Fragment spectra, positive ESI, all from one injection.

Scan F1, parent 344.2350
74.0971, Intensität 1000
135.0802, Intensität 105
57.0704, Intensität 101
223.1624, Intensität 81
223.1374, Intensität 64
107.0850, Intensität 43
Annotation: Low-mass fragments fit 74.0971 C4H12N+, 57.0704 C4H9+. Eluted at 347 s.

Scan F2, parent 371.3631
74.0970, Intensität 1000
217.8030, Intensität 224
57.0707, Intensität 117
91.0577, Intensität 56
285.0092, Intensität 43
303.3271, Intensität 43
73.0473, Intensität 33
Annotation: Fragment formulas: 74.0970 C4H12N+, 57.0707 C4H9+. Ion formula probably C22H47N2O2+. Eluted at 345 s.

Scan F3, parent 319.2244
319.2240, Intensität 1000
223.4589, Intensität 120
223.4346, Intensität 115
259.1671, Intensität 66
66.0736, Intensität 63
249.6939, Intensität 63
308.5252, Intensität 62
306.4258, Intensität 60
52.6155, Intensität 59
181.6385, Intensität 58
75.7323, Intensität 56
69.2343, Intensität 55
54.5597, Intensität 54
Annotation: Composition C18H32NaO3+; not identified further. This ion alone may not settle the call. Eluted at 352 s.

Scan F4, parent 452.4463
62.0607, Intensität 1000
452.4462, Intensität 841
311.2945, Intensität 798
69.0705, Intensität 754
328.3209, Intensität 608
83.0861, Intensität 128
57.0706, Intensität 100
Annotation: [M+H]+ of C29H57NO2; a weak lead is 2-(2,2,6,6-tetramethylpiperidin-1-yl)ethyl octadecanoate, CCCCCCCCCCCCCCCCCC(=O)OCCN1C(C)(C)CCCC1(C)C or something close to it. Class: Fatty Acyls. Eluted at 348 s.
Chance of each structure for C29H57NO2 [M+H]+: 2-(2,2,6,6-tetramethylpiperidin-1-yl)ethyl octadecanoate, CCCCCCCCCCCCCCCCCC(=O)OCCN1C(C)(C)CCCC1(C)C, p=0.56; something else, p=0.44

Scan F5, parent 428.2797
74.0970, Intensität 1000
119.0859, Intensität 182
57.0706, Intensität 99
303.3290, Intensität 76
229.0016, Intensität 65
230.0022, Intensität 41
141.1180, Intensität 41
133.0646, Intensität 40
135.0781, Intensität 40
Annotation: Ranked ion formulas (unconfirmed): C26H38NO4+ 0.77. The first would be C26H37NO4 as [M+H]+. Assuming C26H38NO4+: assigned ions: 133.0646 C9H9O+, 119.0859 C9H11+, 74.0970 C4H12N+, 57.0706 C4H9+. Eluted at 348 s.

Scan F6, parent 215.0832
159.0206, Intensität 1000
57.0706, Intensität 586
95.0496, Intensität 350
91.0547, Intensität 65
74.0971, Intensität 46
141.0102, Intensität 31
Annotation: Ion formula probably C10H16O3P+. Possibly formed in the source. Eluted at 342 s.

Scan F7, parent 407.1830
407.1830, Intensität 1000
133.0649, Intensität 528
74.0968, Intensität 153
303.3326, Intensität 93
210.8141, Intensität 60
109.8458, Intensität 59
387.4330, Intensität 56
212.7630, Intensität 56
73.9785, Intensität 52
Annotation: Low-mass fragments fit 74.0968 C4H12N+. Eluted at 343 s.

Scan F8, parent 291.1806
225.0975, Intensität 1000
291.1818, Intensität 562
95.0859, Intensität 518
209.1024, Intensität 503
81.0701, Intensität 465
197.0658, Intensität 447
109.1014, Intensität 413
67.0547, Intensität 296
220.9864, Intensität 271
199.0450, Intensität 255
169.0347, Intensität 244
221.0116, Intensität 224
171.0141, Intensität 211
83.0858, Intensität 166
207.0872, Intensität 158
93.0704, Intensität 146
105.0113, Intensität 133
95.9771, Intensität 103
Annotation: Low-mass fragments fit 109.1014 C8H13+, 95.0859 C7H11+, 81.0701 C6H9+. Eluted at 347 s.

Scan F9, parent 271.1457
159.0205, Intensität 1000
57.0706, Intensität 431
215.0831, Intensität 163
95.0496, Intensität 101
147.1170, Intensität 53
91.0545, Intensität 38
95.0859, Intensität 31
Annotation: Fragment formulas: 215.0831 C10H16O3P+, 159.0205 C6H8O3P+, 57.0706 C4H9+. Ion C14H24O3P+, likely [M+H]+ of C14H23O3P; structure open. Class: Benzene and substituted derivatives. Eluted at 349 s.
Chance of each structure for C14H23O3P [M+H]+: (2,4-ditert-butylphenyl) dihydrogen phosphite, CC(C)(C)c1ccc(OP(O)O)c(C(C)(C)C)c1, p=0.36; something else, p=0.64

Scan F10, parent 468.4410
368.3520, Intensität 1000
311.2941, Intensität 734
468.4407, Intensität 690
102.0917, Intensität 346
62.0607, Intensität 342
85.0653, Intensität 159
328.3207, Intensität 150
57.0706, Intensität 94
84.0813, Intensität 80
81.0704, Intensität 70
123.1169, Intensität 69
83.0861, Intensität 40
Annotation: Fragment formulas: 368.3520 C23H46NO2+, 102.0917 C5H12NO+. Likely CCCCCCCCCCCCCCCCCC(=O)OCCN1C(C)(C)CC(O)CC1(C)C or a close isomer (C29H57NO3, [M+H]+). Class: Fatty Acyls. Eluted at 340 s.
Chance of each structure for C29H57NO3 [M+H]+: CCCCCCCCCCCCCCCCCC(=O)OCCN1C(C)(C)CC(O)CC1(C)C, p=0.72; something else, p=0.28

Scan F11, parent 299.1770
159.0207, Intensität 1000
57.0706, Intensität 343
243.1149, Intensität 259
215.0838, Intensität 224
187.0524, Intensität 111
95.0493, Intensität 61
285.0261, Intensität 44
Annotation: Ion formula probably C18H28KO+. This ion alone may not settle the call. Eluted at 349 s.

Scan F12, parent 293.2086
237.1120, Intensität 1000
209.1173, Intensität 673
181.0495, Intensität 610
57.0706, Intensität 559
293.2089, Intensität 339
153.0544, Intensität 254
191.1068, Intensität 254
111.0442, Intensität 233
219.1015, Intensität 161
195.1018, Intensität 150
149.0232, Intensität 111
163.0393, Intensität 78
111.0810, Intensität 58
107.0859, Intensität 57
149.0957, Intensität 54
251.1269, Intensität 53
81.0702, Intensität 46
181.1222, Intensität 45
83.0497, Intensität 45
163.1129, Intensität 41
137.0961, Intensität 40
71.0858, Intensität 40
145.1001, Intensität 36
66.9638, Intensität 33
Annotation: Ion formula probably C16H30NaO3+. This ion alone may not settle the call. Much of the strong signal is not assigned to this ion. Eluted at 346 s.

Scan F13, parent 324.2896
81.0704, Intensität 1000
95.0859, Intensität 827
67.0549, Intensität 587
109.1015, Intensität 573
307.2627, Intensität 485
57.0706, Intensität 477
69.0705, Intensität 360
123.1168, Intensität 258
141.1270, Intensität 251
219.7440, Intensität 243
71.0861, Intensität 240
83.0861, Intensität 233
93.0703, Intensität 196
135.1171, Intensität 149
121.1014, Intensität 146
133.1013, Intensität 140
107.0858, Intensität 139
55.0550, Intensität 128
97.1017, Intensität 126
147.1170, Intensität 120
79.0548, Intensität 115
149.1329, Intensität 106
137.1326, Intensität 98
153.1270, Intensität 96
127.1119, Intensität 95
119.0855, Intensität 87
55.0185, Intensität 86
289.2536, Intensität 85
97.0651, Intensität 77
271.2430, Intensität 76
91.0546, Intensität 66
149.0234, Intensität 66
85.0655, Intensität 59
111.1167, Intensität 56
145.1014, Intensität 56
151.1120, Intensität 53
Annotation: Fragments: 95.0859 C7H11+, 81.0704 C6H9+. Ion C20H38NO2+, likely [M+NH4]+ of C20H34O2; structure open. Eluted at 352 s.

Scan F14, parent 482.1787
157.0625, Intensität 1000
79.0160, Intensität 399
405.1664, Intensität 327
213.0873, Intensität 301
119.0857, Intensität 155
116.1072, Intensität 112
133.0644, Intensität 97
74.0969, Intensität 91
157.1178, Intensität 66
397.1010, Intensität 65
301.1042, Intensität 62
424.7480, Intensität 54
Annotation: Low-mass fragments fit 119.0857 C9H11+, 116.1072 C6H14NO+, 74.0969 C4H12N+. Eluted at 349 s.

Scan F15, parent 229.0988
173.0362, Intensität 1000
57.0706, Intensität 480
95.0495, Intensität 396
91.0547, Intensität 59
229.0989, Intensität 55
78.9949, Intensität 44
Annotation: Fragments: 173.0362 C7H10O3P+, 91.0547 C7H7+, 57.0706 C4H9+. Ion C11H18O3P+, likely [M+H]+ of C11H17O3P; structure open. Class: Benzene and substituted derivatives. Eluted at 341 s.
Chance of each structure for C11H17O3P [M+H]+: (4-tert-butylphenoxy)-methylphosphinic acid, CC(C)(C)c1ccc(OP(C)(=O)O)cc1, p=0.10; [butoxy(methyl)phosphoryl]oxybenzene, CCCCOP(C)(=O)Oc1ccccc1, p=0.05; something else, p=0.85

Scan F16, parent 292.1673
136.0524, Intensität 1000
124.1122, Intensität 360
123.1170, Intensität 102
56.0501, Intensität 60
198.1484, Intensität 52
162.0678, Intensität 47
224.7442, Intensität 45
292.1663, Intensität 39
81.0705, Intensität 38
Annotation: Ranked ion formulas (unconfirmed): C13H27NO4P+ 0.16. Low-mass fragments fit 124.1122 C8H14N+, 123.1170 C9H15+. Eluted at 351 s.

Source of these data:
Organisms in the study include: Botrytis cinerea, Bacillus subtilis
Acquired on: Q Exactive HF
Method: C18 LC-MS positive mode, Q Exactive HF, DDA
Study: Botrytis-Bacillus - Interaction
Tags: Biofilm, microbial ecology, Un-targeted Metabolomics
